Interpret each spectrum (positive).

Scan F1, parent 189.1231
75.0524, 8%;
86.0977, 55%;
87.1054, 10%;
88.1091, 6%;
98.9762, 7%;
100.0759, 8% C5H10NO+ loss of C3H7NO2;
116.9832, 9%;
124.0788, 7%;
127.0885, 6%;
128.0124, 7%;
130.1256, 16%;
131.9768, 7%;
132.0723, 6%;
132.1021, 100% C6H14NO2+ loss of C2H3NO;
133.1035, 12%;
143.1176, 99% C7H15N2O+ loss of CH2O2;
148.0301, 6%;
151.9931, 6%;
153.0460, 6%;
157.0303, 9%;
173.1028, 7%;
189.1245, 21% C8H17N2O3+ precursor
Likely formula C8H16N2O3 ([M+H]+, ion C8H17N2O3+). Class: Carboxylic acids and derivatives. This scan alone may not settle the call. Confidence 0.93. tR 0.6 min.
Ranked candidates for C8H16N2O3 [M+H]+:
Gly-Ile, CCC(C)C(NC(=O)CN)C(=O)O (0.15)
something else (0.85)

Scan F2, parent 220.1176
90.0549, 18% C3H8NO2+ loss of C6H10O3;
103.0729, 4%;
116.0338, 5% C4H6NO3+ loss of C5H12O2;
122.0566, 2%;
124.0778, 1%;
131.0540, 1%;
132.1030, 1%;
145.0728, 1%;
146.0792, 3%;
148.0593, 1%;
160.0927, 2%;
173.1261, 1%;
174.1141, 1%;
184.0960, 8% C9H14NO3+ loss of 2 H2O;
185.1002, 2%;
199.1691, 1%;
202.1067, 28% C9H16NO4+ loss of H2O;
202.1438, 45%;
203.1085, 4%;
203.1451, 2%;
218.1017, 2%;
220.1174, 100% C9H18NO5+ precursor
Composition C9H18NO5+; not identified further. This scan alone may not settle the call. Confidence 0.98. tR 0.6 min.

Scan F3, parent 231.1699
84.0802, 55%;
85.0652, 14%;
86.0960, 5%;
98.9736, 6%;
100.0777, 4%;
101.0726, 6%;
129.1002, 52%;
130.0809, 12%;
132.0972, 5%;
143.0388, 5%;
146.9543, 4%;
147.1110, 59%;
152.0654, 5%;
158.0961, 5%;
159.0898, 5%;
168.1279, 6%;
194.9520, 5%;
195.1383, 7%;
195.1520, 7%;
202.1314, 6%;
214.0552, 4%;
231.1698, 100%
Likely formula C11H22N2O3 ([M+H]+, ion C11H23N2O3+). tR 0.6 min.

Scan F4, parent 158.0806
86.0624, 7%;
91.0577, 5%;
95.0306, 7%;
95.0553, 4%;
97.0581, 5%;
98.9756, 15%;
100.0737, 4%;
112.0752, 67% C6H10NO+ loss of CH2O2;
113.0309, 3%;
116.0716, 9%;
116.9838, 17%;
122.0556, 4%;
123.0432, 5% C7H7O2+ loss of H2O + NH3;
130.0876, 6%;
135.0009, 9%;
135.0201, 7%;
136.9590, 4%;
140.0677, 8%;
142.1315, 6%;
149.0449, 7%;
153.0057, 4%;
158.0819, 100% C7H12NO3+ precursor
Likely formula C7H11NO3 ([M+H]+, ion C7H12NO3+). Confidence 0.84. tR 0.6 min.

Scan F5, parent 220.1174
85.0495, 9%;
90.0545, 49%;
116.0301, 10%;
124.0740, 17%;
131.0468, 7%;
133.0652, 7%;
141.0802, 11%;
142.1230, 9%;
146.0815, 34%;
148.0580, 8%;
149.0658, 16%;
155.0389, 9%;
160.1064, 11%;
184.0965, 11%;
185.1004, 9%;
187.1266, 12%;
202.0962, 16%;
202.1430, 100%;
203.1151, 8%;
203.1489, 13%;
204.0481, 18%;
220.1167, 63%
Best ion formula, uncertain: C9H18NO5+. tR 0.6 min.

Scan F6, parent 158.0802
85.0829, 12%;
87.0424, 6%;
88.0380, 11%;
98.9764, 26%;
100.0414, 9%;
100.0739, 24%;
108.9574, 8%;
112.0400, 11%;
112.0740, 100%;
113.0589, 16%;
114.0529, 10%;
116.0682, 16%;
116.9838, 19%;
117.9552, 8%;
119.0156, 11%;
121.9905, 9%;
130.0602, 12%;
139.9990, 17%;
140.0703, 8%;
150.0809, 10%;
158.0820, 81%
Composition C7H12NO3+; not identified further. This scan alone may not settle the call. tR 0.6 min.

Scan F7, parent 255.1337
84.0790, 11%;
94.0617, 7%;
100.0742, 7%;
118.0663, 7%;
132.0863, 4%;
133.0863, 7% C6H13O3+ loss of C6H6N2O;
134.0946, 6%;
140.0343, 7% C6H6NO3+ loss of C6H13NO;
148.1123, 95% C10H14N+ loss of C2H5NO4;
149.1133, 8%;
158.0957, 12% C11H12N+ loss of CH7NO4;
159.0883, 5%;
163.1219, 10% C10H15N2+ loss of C2H4O4;
175.1221, 100% C11H15N2+ loss of CH4O4;
176.1072, 18% C11H14NO+ loss of CH5NO3;
177.1143, 9%;
190.1279, 4%;
191.1094, 5%;
219.0995, 4%;
237.1250, 19%;
238.1049, 5%;
255.1350, 5% C12H19N2O4+ precursor
[M+H]+ of C12H18N2O4; best candidate, uncertain: pyrraline, NC(CCCCn1c(C=O)ccc1CO)C(=O)O. Class: Carboxylic acids and derivatives. Confidence 0.61. tR 0.6 min.
Ranked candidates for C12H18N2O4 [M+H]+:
pyrraline, NC(CCCCn1c(C=O)ccc1CO)C(=O)O (0.61)
NCCCCC(C(=O)O)n1c(C=O)ccc1CO (in silico) (0.03)
something else (0.36)

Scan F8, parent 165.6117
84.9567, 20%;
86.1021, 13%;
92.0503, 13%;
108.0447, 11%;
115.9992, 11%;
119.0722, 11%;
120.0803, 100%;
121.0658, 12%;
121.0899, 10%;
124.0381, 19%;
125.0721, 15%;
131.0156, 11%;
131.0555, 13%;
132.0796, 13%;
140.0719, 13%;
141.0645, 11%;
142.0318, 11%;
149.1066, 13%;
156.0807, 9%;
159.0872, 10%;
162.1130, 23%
No annotation. tR 0.6 min.

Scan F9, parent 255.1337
82.0656, 6% C5H8N+ loss of C7H11NO4;
84.0801, 14% C5H10N+ loss of C7H9NO4;
94.0671, 11%;
96.0822, 4%;
107.0739, 5%;
112.0389, 8% C5H6NO2+ loss of C7H13NO2;
118.0581, 5%;
128.0707, 11% C6H10NO2+ loss of C6H9NO2;
134.0958, 12% C9H12N+ loss of C3H7NO4;
140.0340, 15% C6H6NO3+ loss of C6H13NO;
147.1057, 6%;
148.1112, 100% C10H14N+ loss of C2H5NO4;
149.1159, 21%;
158.0981, 6%;
160.0972, 6% C7H14NO3+ loss of C5H5NO;
164.0677, 5%;
175.1221, 89% C11H15N2+ loss of CH4O4;
176.1226, 27%;
192.1005, 7% C11H14NO2+ loss of CH5NO2;
219.1146, 9%;
237.1235, 16% C12H17N2O3+ loss of H2O;
255.1331, 6% C12H19N2O4+ precursor
[M+H]+ of C12H18N2O4; best candidate, uncertain: pyrraline, NC(CCCCn1c(C=O)ccc1CO)C(=O)O. Confidence 0.55. tR 0.6 min.
Ranked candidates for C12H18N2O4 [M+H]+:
pyrraline, NC(CCCCn1c(C=O)ccc1CO)C(=O)O (0.55)
something else (0.45)

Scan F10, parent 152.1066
91.0539, 86% C7H7+ benzyl/tropylium;
92.0457, 2%;
92.0570, 3%;
105.0688, 8% C8H9+ loss of CH5NO;
106.0279, 2%;
117.0703, 54% C9H9+ loss of H2O + NH3;
118.0718, 3%;
134.0960, 9% C9H12N+ loss of H2O;
135.0800, 3%;
152.1069, 100% C9H14NO+ precursor
[M+H]+ of C9H13NO, probably Phenylalaninol, NC(CO)Cc1ccccc1. Class: Benzene and substituted derivatives. Confidence 0.75. tR 0.7 min.
Ranked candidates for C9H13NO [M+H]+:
Phenylalaninol, NC(CO)Cc1ccccc1 (0.75)
something else (0.25)

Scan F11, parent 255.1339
84.0786, 13%;
94.0659, 7% C6H8N+ loss of C6H11NO4;
115.0324, 11%;
120.0793, 17%;
122.0609, 9% C7H8NO+ loss of C5H11NO3;
133.0904, 5%;
134.0968, 6% C9H12N+ loss of C3H7NO4;
140.0331, 11% C6H6NO3+ loss of C6H13NO;
143.0674, 5%;
146.0971, 9% C10H12N+ loss of C2H7NO4;
147.0499, 5%;
148.1117, 79% C10H14N+ loss of C2H5NO4;
149.1142, 15%;
156.0530, 14% C6H8N2O3+•;
158.0939, 6%;
160.0989, 7%;
175.1223, 100% C11H15N2+ loss of CH4O4;
176.1076, 11% C11H14NO+ loss of CH5NO3;
176.1273, 11%;
211.0470, 9%;
219.1165, 6%;
237.1252, 12%
[M+H]+ of C12H18N2O4; best candidate, uncertain: pyrraline, NC(CCCCn1c(C=O)ccc1CO)C(=O)O. Class: Carboxylic acids and derivatives. Confidence 0.67. tR 0.7 min.
Ranked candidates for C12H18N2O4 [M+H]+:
pyrraline, NC(CCCCn1c(C=O)ccc1CO)C(=O)O (0.67)
NC(CCCCc1cc(CO)[nH]c1C=O)C(=O)O (0.04)
something else (0.29)

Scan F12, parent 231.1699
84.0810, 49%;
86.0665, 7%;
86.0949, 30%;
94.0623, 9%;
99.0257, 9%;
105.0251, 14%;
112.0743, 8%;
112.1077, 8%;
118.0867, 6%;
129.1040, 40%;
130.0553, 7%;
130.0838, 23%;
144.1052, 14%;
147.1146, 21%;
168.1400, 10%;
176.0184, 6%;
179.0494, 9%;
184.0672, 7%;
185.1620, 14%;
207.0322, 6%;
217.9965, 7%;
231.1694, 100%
Likely formula C11H22N2O3 ([M+H]+, ion C11H23N2O3+). tR 0.7 min.

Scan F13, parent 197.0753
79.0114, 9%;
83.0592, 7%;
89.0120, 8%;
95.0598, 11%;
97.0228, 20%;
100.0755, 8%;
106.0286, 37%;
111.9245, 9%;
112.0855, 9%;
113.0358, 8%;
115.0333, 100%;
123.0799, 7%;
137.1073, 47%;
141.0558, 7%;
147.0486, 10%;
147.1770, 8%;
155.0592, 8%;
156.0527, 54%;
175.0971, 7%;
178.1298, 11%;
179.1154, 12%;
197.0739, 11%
Low-mass fragments fit 137.1073 C8H13N2+, 95.0598 C5H7N2+. tR 0.7 min.

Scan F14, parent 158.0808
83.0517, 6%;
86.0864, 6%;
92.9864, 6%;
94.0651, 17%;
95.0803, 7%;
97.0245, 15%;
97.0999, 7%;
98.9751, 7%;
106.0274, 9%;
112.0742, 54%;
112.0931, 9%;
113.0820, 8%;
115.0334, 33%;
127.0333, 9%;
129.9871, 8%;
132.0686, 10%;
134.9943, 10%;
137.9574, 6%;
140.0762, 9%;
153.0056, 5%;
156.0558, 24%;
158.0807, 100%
Composition C7H12NO3+; not identified further. tR 0.7 min.

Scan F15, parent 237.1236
84.0807, 28% C5H10N+ loss of C7H7NO3;
94.0403, 11% C6H6O+•;
94.0664, 12%;
119.0691, 11% C5H11O3+ loss of C7H6N2;
121.0832, 15%;
124.0509, 16% C7H8O2+•;
129.0557, 14%;
132.0836, 14%;
137.0453, 12%;
139.0558, 12%;
143.0758, 11%;
144.0800, 12% C10H10N+ loss of C2H7NO3;
147.0632, 18%;
148.0867, 17%;
148.1119, 100% C10H14N+ loss of C2H3NO3;
156.0450, 15% C10H6NO+ loss of C2H11NO2;
158.0965, 16% C11H12N+ loss of CH5NO3;
161.1065, 14% C10H13N2+ loss of C2H4O3;
170.9989, 17%;
175.1215, 81% C11H15N2+ loss of CH2O3;
193.1210, 21%;
198.1304, 12%
Best ion formula, uncertain: C12H17N2O3+. Confidence 0.59. tR 0.7 min.

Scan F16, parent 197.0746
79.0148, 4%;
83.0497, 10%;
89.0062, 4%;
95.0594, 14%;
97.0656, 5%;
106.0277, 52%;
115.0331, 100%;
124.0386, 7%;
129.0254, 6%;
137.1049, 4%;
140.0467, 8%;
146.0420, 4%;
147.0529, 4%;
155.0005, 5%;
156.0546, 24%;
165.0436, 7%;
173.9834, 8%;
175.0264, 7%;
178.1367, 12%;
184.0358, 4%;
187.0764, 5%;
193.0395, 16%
Low-mass fragments fit 83.0497 C5H7O+. Ranked ion formulas (unconfirmed): C9H13N2OS+, score 0.22. tR 0.7 min.

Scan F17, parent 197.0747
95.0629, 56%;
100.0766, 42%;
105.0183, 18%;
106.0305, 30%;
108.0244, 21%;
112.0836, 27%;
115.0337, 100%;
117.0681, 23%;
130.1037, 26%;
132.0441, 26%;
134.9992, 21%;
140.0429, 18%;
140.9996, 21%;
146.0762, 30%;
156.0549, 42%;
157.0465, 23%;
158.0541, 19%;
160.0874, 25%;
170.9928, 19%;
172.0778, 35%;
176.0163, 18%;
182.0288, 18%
No annotation. tR 0.8 min.

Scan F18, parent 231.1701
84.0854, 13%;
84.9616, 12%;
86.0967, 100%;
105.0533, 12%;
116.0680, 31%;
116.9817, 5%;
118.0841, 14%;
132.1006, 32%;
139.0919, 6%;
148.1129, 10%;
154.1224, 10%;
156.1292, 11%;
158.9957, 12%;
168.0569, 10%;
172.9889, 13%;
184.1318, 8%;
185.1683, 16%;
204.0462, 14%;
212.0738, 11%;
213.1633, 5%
Likely formula C11H22N2O3 ([M+H]+, ion C11H23N2O3+). tR 0.8 min.

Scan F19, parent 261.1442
84.0234, 6%;
84.0451, 79% C4H6NO+ loss of C7H15NO4;
84.0735, 7%;
86.0957, 100% C5H12N+ loss of C6H9NO5;
100.0745, 6% C5H10NO+ loss of C6H11NO4;
130.0476, 23%;
132.1014, 98% C6H14NO2+ loss of C5H7NO3;
133.1043, 6%;
152.9857, 5%;
170.1312, 6%;
198.1116, 33% C10H16NO3+ loss of CH5NO2;
199.1156, 14%;
213.0824, 12%;
215.0170, 6%;
215.1376, 5% C10H19N2O3+ loss of CH2O2;
220.9191, 6%;
223.1225, 7%;
234.0407, 5%;
244.1149, 37%;
245.1265, 6%;
246.1235, 7%;
261.1414, 32% C11H21N2O5+ precursor
Tentatively gamma-Glutamylleucine, CC(C)CC(NC(=O)CCC(N)C(=O)O)C(=O)O or a related isomer (C11H20N2O5, [M+H]+). Class: Carboxylic acids and derivatives. This scan alone may not settle the call. Confidence 0.55. tR 0.8 min.
Ranked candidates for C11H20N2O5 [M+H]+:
gamma-Glutamylleucine, CC(C)CC(NC(=O)CCC(N)C(=O)O)C(=O)O (0.40)
gamma-Glu-Ile, CCC(C)C(NC(=O)CCC(N)C(=O)O)C(=O)O (0.21)
Glu-Leu, CC(C)CC(NC(=O)C(N)CCC(=O)O)C(=O)O (0.04)
2-[[(4S)-4-amino-4-carboxybutanoyl]amino]hexanoic acid, CCCCC(NC(=O)CCC(N)C(=O)O)C(=O)O (0.04)
something else (0.31)

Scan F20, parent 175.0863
81.0317, 4%;
100.0758, 4%;
101.0751, 4%;
102.0467, 6%;
115.0777, 4%;
118.0651, 41% C8H8N+ loss of C2H3NO;
126.0921, 4%;
130.0644, 79% C9H8N+ loss of CH3NO;
130.1195, 5%;
131.0679, 13%;
132.9768, 6%;
140.0480, 4%;
145.0236, 6%;
156.0665, 4%;
157.0751, 100% C10H9N2+ loss of H2O;
158.0572, 25%;
158.9910, 5%;
159.0641, 4%;
159.0809, 5%;
175.0861, 48% C10H11N2O+ precursor
Likely formula C10H10N2O ([M+H]+, ion C10H11N2O+). This scan alone may not settle the call. Confidence 0.87. tR 0.8 min.

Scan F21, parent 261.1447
84.0441, 27% C4H6NO+ loss of C7H15NO4;
85.0492, 14%;
86.0963, 51% C5H12N+ loss of C6H9NO5;
87.0994, 7%;
100.0758, 4%;
102.0546, 7% C4H8NO2+ loss of C7H13NO3;
116.0677, 4%;
130.0476, 13%;
132.1013, 100% C6H14NO2+ loss of C5H7NO3;
134.0962, 5% C9H12N+ loss of C2H9NO5;
139.0372, 4%;
142.0482, 5%;
188.0742, 10%;
194.0815, 4%;
198.1128, 20% C10H16NO3+ loss of CH5NO2;
199.1176, 10%;
202.0763, 4%;
214.0828, 5%;
233.0415, 4%;
244.1204, 13%;
245.1312, 4%;
254.0994, 4%
Tentatively gamma-Glutamylleucine, CC(C)CC(NC(=O)CCC(N)C(=O)O)C(=O)O or a related isomer (C11H20N2O5, [M+H]+). Class: Carboxylic acids and derivatives. Confidence 0.59. tR 0.8 min.
Ranked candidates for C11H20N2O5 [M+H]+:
gamma-Glutamylleucine, CC(C)CC(NC(=O)CCC(N)C(=O)O)C(=O)O (0.44)
gamma-Glu-Ile, CCC(C)C(NC(=O)CCC(N)C(=O)O)C(=O)O (0.23)
Glu-Leu, CC(C)CC(NC(=O)C(N)CCC(=O)O)C(=O)O (0.04)
2-[[(4S)-4-amino-4-carboxybutanoyl]amino]hexanoic acid, CCCCC(NC(=O)CCC(N)C(=O)O)C(=O)O (0.04)
something else (0.25)

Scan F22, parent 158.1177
86.0605, 4% C4H8NO+ loss of C4H8O;
87.0670, 2%;
88.0393, 1% C3H6NO2+ loss of C5H10;
88.0685, 1%;
90.0545, 4% C3H8NO2+ loss of C5H8;
96.0833, 1%;
98.0959, 16% C6H12N+ loss of C2H4O2;
98.9769, 1%;
100.0759, 1% C5H10NO+ loss of C3H6O;
112.0749, 5% C6H10NO+ loss of C2H6O;
114.0895, 2%;
116.9886, 1%;
117.0512, 1%;
122.0956, 1% C8H12N+ loss of 2 H2O;
130.0615, 2%;
132.0838, 1%;
134.9973, 1%;
140.1073, 9% C8H14NO+ loss of H2O;
140.1457, 1%;
141.0897, 1% C8H13O2+ loss of NH3;
142.0587, 1%;
158.1178, 100% C8H16NO2+ precursor
Likely formula C8H15NO2 ([M+H]+, ion C8H16NO2+). Confidence 0.80. tR 0.8 min.

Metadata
Source: Homo sapiens
Acquired on: maXis
Study design: Fecal samples from a twin cohort were analysed by untargeted LC-MS to find non-invasive biomarkers of disease severity in non-alcoholic fatty liver disease. Healthy participants are compared with people with liver cirrhosis.
Extract: methanol-water (1:1)
Clinical group: healthy
Material: feces
Method: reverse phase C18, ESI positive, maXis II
Study: twin study
